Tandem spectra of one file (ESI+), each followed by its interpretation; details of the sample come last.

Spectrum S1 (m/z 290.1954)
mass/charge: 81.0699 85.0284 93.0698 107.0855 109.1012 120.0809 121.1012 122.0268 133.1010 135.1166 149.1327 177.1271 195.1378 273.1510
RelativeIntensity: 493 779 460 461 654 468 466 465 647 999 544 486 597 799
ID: Tentative composition C14H28NO5+. A better scan would help confirm this. Observed at 3.4 min.
Peaks: 81.0699 C6H9+ | 85.0284 C4H5O2+ | 93.0698 C7H9+ | 107.0855 C8H11+ | 109.1012 C8H13+ | 121.1012 C9H13+ | 133.1010 C10H13+ | 135.1166 C10H15+ | 149.1327 C11H17+ | 177.1271 C12H17O+ | 195.1378 C12H19O2+ loss of C2H9NO3

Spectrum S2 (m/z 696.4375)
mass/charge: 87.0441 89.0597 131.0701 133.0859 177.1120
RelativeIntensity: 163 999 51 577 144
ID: [M+NH4]+ of C30H62O16, probably HO-PEG15-OH, OCCOCCOCCOCCOCCOCCOCCOCCOCCOCCOCCOCCOCCOCCOCCO. Class: Organooxygen compounds. Observed at 3.2 min.
Peaks: 87.0441 C4H7O2+ | 89.0597 C4H9O2+ (piece *CCOCCO) | 131.0701 C6H11O3+ | 133.0859 C6H13O3+ (piece *CCOCCOCCO) | 177.1120 C8H17O4+ (piece *CCOCCOCCOCCO)
Ranked candidates for C30H62O16 [M+NH4]+: HO-PEG15-OH, OCCOCCOCCOCCOCCOCCOCCOCCOCCOCCOCCOCCOCCOCCOCCO, p=89% | not listed, p=11%

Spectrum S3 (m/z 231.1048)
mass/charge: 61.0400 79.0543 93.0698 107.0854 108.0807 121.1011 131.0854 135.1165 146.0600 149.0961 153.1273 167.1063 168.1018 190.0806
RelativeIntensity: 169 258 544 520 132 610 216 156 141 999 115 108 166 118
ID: C11H19O3S+; most likely C11H18O3S as [M+H]+. No structure assigned. Observed at 3.4 min.
Peaks: 79.0543 C6H7+ | 93.0698 C7H9+ | 107.0854 C8H11+ | 121.1011 C9H13+ | 131.0854 C10H11+ | 135.1165 C10H15+ loss of CH4O3S | 149.0961 C10H13O+ loss of CH6O2S | 153.1273 C10H17O+ loss of CH2O2S | 167.1063 C10H15O2+ loss of CH4OS

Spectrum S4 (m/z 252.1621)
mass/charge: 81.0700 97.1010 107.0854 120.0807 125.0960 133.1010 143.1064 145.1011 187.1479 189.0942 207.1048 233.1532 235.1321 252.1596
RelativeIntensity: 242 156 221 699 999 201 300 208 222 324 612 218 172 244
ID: Neutral losses: C2H7N to 207.1048. Ranked ion formulas (unconfirmed): C11H26NO3S+ 0.28. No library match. Observed at 3.3 min.

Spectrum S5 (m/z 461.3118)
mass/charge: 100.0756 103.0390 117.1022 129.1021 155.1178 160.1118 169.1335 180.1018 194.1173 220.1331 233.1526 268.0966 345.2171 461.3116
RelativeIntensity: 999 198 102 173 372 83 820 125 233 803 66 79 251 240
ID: Fragments with one fitting formula: 169.1335 C9H17N2O+, 160.1118 C11H14N+, 155.1178 C8H15N2O+, 129.1021 C6H13N2O+, 117.1022 C5H13N2O+, 103.0390 C4H7O3+, 100.0756 C5H10NO+. Ranked ion formulas (unconfirmed): C25H41N4O4+ 0.24. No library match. Observed at 3.4 min.

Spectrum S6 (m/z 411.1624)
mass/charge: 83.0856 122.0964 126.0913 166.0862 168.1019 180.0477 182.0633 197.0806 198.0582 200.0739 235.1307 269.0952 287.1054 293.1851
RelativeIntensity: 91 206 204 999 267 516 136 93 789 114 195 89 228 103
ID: Composition C18H28NaO9+; not identified further. A better scan would help confirm this. Much of the strong signal is not assigned to this ion. Observed at 3.3 min.

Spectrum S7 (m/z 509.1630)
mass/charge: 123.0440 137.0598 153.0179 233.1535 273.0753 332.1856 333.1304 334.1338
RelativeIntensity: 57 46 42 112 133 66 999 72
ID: C22H30NaO12+; most likely C22H30O12 as [M+Na]+. No structure assigned. Another ion of the same compound would help confirm this. Observed at 3.3 min.
Peaks: 123.0440 C7H7O2+ | 137.0598 C8H9O2+ | 153.0179 C7H5O4+ | 233.1535 C15H21O2+ | 273.0753 C15H13O5+ | 333.1304 C16H22NaO6+

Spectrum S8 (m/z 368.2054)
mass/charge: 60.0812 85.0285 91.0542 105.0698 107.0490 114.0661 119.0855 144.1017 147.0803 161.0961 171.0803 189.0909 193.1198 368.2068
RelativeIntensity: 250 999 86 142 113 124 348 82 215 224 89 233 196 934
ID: Tentatively the lipid CAR 12:4;O2 (C19H29NO6, [M+H]+). Observed at 3.2 min.
Peaks: 60.0812 C3H10N+ | 85.0285 C4H5O2+ | 91.0542 C7H7+ | 105.0698 C8H9+ | 107.0490 C7H7O+ | 119.0855 C9H11+ | 144.1017 C7H14NO2+ | 147.0803 C10H11O+ | 161.0961 C11H13O+ | 171.0803 C12H11O+ | 189.0909 C12H13O2+ | 368.2068 precursor

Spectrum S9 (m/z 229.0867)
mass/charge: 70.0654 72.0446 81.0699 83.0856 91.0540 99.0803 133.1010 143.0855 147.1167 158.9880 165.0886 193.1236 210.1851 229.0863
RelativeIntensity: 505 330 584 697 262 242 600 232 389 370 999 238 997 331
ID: Neutral losses: C3H2O3 to 143.0855. Fragments with one fitting formula: 143.0855 C11H11+, 91.0540 C7H7+, 81.0699 C6H9+, 72.0446 C3H6NO+, 70.0654 C4H8N+. Possible markers: 91.0540 (benzyl or tropylium), 70.0654 (proline immonium). No formula scored well. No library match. Observed at 3.3 min.

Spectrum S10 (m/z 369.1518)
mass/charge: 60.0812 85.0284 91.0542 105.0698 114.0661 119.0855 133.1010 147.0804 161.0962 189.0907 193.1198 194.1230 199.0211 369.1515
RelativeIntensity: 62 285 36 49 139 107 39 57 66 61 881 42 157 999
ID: C16H26NaO8+; most likely C16H26O8 as [M+Na]+. No structure assigned. A better scan would help confirm this. Observed at 3.2 min.
Peaks: 85.0284 C4H5O2+ | 91.0542 C7H7+ | 105.0698 C8H9+ | 119.0855 C9H11+ | 133.1010 C10H13+ | 147.0804 C10H11O+ | 161.0962 C11H13O+ | 189.0907 C12H13O2+ | 193.1198 C10H18NaO2+ | 199.0211 C6H8NaO6+ | 369.1515 precursor

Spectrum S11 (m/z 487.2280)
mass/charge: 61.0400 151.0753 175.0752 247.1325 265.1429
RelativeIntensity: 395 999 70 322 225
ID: Tentative composition C22H35N2O10+. Another ion of the same compound would help confirm this. Observed at 3.4 min.
Peaks: 151.0753 C9H11O2+ | 175.0752 C11H11O2+ | 247.1325 C15H19O3+ | 265.1429 C15H21O4+

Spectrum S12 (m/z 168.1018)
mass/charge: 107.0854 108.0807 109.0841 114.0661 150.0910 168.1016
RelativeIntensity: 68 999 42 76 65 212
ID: C9H14NO2+; most likely C9H13NO2 as [M+H]+. No structure assigned. Observed at 3.2 min.
Peaks: 107.0854 C8H11+ loss of CH3NO2 | 108.0807 C7H10N+ loss of C2H4O2 | 150.0910 C9H12NO+ loss of H2O | 168.1016 precursor

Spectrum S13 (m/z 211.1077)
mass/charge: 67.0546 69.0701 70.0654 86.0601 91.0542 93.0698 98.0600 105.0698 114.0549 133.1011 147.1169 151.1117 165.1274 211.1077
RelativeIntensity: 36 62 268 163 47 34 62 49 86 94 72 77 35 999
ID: Tentatively Cyclic-Pro-hyp, O=C1C2CC(O)CN2C(=O)C2CCCN12 or a related isomer (C10H14N2O3, [M+H]+). Class: Carboxylic acids and derivatives. Observed at 3.2 min.
Peaks: 67.0546 C5H7+ | 69.0701 C5H9+ | 70.0654 C4H8N+ | 86.0601 C4H8NO+ | 91.0542 C7H7+ | 93.0698 C7H9+ | 98.0600 C5H8NO+ | 105.0698 C8H9+ | 114.0549 C5H8NO2+ loss of C5H7NO | 211.1077 precursor
Ranked candidates for C10H14N2O3 [M+H]+: Cyclic-Pro-hyp, O=C1C2CC(O)CN2C(=O)C2CCCN12, p=43% | not listed, p=57%

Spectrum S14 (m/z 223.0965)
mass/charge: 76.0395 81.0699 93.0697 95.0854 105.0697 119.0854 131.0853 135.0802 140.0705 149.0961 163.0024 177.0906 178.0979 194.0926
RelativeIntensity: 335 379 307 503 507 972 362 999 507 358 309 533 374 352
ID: C12H15O4+; most likely C12H14O4 as [M+H]+. No structure assigned. Observed at 3.3 min.
Peaks: 81.0699 C6H9+ | 93.0697 C7H9+ | 95.0854 C7H11+ | 105.0697 C8H9+ | 119.0854 C9H11+ | 131.0853 C10H11+ loss of C2H4O4 | 135.0802 C9H11O+ loss of C3H4O3 | 149.0961 C10H13O+ loss of C2H2O3 | 177.0906 C11H13O2+ loss of CH2O2 | 178.0979 C11H14O2+•

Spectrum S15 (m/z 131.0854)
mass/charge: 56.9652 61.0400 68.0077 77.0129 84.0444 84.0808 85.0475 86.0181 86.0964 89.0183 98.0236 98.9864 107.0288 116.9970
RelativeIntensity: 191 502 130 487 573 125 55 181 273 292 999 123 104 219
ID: No formula scored well. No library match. Observed at 3.4 min.

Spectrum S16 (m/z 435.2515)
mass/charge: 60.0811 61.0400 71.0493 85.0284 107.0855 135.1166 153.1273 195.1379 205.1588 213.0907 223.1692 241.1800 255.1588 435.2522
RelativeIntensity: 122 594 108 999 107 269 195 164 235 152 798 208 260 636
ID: Ranked ion formulas (unconfirmed): C20H39N2O6S+ 0.53. The first would be C20H38N2O6S as [M+H]+. If C20H39N2O6S+: assigned ions: 255.1588 C14H23O4+, 241.1800 C14H25O3+, 223.1692 C14H23O2+, 205.1588 C14H21O+, 195.1379 C12H19O2+, 153.1273 C10H17O+, 135.1166 C10H15+, 107.0855 C8H11+, 85.0284 C4H5O2+, 71.0493 C4H7O+, 60.0811 C3H10N+. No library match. Observed at 3.4 min.

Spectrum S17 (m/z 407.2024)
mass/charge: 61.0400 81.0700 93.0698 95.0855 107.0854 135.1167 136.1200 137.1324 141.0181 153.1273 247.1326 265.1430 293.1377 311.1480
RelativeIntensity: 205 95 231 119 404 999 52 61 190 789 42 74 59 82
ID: Fragments with one fitting formula: 153.1273 C10H17O+, 137.1324 C10H17+, 135.1167 C10H15+, 107.0854 C8H11+, 95.0855 C7H11+, 93.0698 C7H9+, 81.0700 C6H9+. Ranked ion formulas (unconfirmed): C17H31N2O9+ 0.44. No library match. Observed at 3.2 min.

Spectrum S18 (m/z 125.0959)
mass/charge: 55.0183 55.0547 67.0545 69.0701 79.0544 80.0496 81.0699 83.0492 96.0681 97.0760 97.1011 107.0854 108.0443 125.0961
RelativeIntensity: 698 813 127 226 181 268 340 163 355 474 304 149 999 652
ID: Composition C8H13O+; not identified further. Observed at 3.3 min.
Peaks: 55.0183 C3H3O+ loss of C5H10 | 55.0547 C4H7+ loss of C4H6O | 67.0545 C5H7+ loss of C3H6O | 69.0701 C5H9+ loss of C3H4O | 79.0544 C6H7+ loss of C2H6O | 81.0699 C6H9+ loss of C2H4O | 83.0492 C5H7O+ loss of C3H6 | 97.1011 C7H13+ loss of CO | 107.0854 C8H11+ loss of H2O | 125.0961 precursor

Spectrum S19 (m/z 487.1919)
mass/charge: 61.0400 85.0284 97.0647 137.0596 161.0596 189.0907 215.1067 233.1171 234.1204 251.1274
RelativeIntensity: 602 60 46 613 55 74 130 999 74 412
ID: Ranked ion formulas (unconfirmed): C21H31N2O11+ 0.68. If C21H31N2O11+: fragments: 251.1274 C14H19O4+, 233.1171 C14H17O3+, 215.1067 C14H15O2+, 189.0907 C12H13O2+, 161.0596 C10H9O2+, 137.0596 C8H9O2+, 97.0647 C6H9O+, 85.0284 C4H5O2+. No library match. Observed at 3.2 min.

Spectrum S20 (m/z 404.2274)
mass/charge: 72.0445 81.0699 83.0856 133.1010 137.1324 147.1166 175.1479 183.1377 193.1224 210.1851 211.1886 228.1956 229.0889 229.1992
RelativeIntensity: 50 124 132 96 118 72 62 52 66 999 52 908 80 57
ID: Tentative composition C19H34NO8+. Observed at 3.3 min.
Peaks: 72.0445 C3H6NO+ | 81.0699 C6H9+ | 83.0856 C6H11+ | 133.1010 C10H13+ | 137.1324 C10H17+ | 147.1166 C11H15+ | 175.1479 C13H19+ | 183.1377 C11H19O2+ | 193.1224 C12H17O2+ | 210.1851 C13H24NO+ | 228.1956 C13H26NO2+

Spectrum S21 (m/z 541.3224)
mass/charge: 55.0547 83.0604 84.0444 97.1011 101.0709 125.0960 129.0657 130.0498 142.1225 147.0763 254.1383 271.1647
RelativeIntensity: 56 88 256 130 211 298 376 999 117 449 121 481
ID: Tentative composition C26H45N4O8+. Class: Carboxylic acids and derivatives. Observed at 3.2 min.
Peaks: 55.0547 C4H7+ | 83.0604 C4H7N2+ | 84.0444 C4H6NO+ | 97.1011 C7H13+ | 101.0709 C4H9N2O+ | 125.0960 C8H13O+ | 129.0657 C5H9N2O2+ | 130.0498 C5H8NO3+ | 142.1225 C8H16NO+ | 147.0763 C5H11N2O3+ | 254.1383 C13H20NO4+ | 271.1647 C13H23N2O4+

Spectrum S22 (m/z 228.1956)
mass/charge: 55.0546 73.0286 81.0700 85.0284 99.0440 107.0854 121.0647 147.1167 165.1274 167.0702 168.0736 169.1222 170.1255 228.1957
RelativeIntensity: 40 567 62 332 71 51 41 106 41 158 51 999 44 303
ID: C13H26NO2+; most likely C13H26NO2 as [M]+. No structure assigned. Observed at 3.3 min.
Peaks: 55.0546 C4H7+ | 73.0286 C3H5O2+ | 81.0700 C6H9+ | 85.0284 C4H5O2+ | 99.0440 C5H7O2+ | 107.0854 C8H11+ | 121.0647 C8H9O+ | 147.1167 C11H15+ loss of C2H11NO2 | 165.1274 C11H17O+ loss of C2H9NO | 169.1222 C10H17O2+ loss of C3H9N | 228.1957 precursor

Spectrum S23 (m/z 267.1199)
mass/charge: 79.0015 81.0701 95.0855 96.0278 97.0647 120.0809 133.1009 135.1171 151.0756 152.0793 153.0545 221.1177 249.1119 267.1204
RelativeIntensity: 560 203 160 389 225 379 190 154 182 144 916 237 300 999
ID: Fragments with one fitting formula: 135.1171 C10H15+, 120.0809 C8H10N+, 97.0647 C6H9O+, 95.0855 C7H11+, 81.0701 C6H9+. Possible markers: 120.0809 (phenylalanine immonium). No formula scored well. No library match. Observed at 3.4 min.

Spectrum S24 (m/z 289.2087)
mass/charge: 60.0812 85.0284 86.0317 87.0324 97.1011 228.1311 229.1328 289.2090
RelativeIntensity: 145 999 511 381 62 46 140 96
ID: Fragments with one fitting formula: 85.0284 C4H5O2+, 60.0812 C3H10N+. Possible markers: 85.0284 (the acylcarnitine marker). No formula scored well. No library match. Observed at 3.4 min.

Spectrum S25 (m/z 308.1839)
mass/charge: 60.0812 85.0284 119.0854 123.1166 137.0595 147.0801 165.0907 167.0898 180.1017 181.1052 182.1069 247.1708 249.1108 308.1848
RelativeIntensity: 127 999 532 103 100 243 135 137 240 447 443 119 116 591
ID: Neutral losses: C3H9N to 249.1108. Fragments with one fitting formula: 123.1166 C9H15+, 119.0854 C9H11+, 85.0284 C4H5O2+, 60.0812 C3H10N+. Possible markers: 85.0284 (the acylcarnitine marker). No formula scored well. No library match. Observed at 3.4 min.

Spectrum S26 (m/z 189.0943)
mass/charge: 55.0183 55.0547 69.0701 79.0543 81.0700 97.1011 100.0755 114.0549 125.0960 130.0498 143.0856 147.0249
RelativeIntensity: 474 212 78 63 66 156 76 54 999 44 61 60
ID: Tentative composition C9H17O2S+. Observed at 3.3 min.
Peaks: 55.0183 C3H3O+ | 55.0547 C4H7+ | 69.0701 C5H9+ | 79.0543 C6H7+ | 81.0700 C6H9+ | 97.1011 C7H13+ loss of C2H4O2S | 125.0960 C8H13O+ loss of CH4OS

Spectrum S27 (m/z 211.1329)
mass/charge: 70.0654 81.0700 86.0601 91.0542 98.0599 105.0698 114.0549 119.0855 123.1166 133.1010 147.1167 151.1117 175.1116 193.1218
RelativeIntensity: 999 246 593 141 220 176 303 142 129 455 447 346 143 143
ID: Neutral losses: H2O to 193.1218, 2 H2O to 175.1116, C2H4O2 to 151.1117, CH2O2 + H2O to 147.1167. Fragments with one fitting formula: 151.1117 C10H15O+, 147.1167 C11H15+, 133.1010 C10H13+, 123.1166 C9H15+, 119.0855 C9H11+, 105.0698 C8H9+, 91.0542 C7H7+, 81.0700 C6H9+. No formula scored well. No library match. Observed at 3.4 min.

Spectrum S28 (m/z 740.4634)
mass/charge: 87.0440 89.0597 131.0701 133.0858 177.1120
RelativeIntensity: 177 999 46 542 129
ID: [M+NH4]+ of C32H66O17, probably HO-PEG16-OH, OCCOCCOCCOCCOCCOCCOCCOCCOCCOCCOCCOCCOCCOCCOCCOCCO. Class: Organooxygen compounds. Observed at 3.3 min.
Peaks: 87.0440 C4H7O2+ | 89.0597 C4H9O2+ (piece *CCOCCO) | 131.0701 C6H11O3+ | 133.0858 C6H13O3+ (piece *CCOCCOCCO) | 177.1120 C8H17O4+ (piece *CCOCCOCCOCCO)
Ranked candidates for C32H66O17 [M+NH4]+: HO-PEG16-OH, OCCOCCOCCOCCOCCOCCOCCOCCOCCOCCOCCOCCOCCOCCOCCOCCO, p=84% | not listed, p=16%

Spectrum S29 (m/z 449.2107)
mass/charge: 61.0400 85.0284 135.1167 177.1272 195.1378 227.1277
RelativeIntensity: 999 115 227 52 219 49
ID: Tentative composition C19H33N2O10+. Another ion of the same compound would help confirm this. Observed at 3.3 min.
Peaks: 85.0284 C4H5O2+ | 135.1167 C10H15+ | 177.1272 C12H17O+ | 195.1378 C12H19O2+ | 227.1277 C12H19O4+

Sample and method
Organism or sample type: Homo sapiens
Instrument: Q Exactive
Study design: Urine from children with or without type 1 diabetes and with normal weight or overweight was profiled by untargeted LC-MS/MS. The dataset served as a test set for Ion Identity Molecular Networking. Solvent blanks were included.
Sample metadata: material: urine; method: C18 RP-UHPLC, positive mode, Q Exactive; clinical group: no diabetes, overweight
Study: IIN - Seed Urine Data
Repository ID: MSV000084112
